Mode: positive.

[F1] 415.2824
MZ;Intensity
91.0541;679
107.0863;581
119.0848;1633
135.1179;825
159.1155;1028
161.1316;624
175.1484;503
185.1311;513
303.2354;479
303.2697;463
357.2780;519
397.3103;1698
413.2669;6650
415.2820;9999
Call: Best ion formula, uncertain: C24H40NaO4+. RT 6.1 min.

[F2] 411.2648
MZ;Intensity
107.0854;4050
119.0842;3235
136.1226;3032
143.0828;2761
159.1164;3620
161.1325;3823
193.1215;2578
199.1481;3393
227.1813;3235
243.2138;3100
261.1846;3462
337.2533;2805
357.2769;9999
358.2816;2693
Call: Best ion formula, uncertain: C25H35N2O3+. RT 6.1 min.

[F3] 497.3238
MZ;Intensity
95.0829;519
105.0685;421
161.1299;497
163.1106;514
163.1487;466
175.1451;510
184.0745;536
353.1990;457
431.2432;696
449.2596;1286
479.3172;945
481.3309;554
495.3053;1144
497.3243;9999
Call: Fragments with one fitting formula: 163.1487 C12H19+. RT 6.1 min.

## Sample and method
Species: Mus musculus
Acquired on: maXis
Method: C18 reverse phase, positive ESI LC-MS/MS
Treatment stage: Pre-treatment
Material: feces
Treatment: drinking water only (control)
Time: d2 before treamtent
Tags: Metabolomics
MassIVE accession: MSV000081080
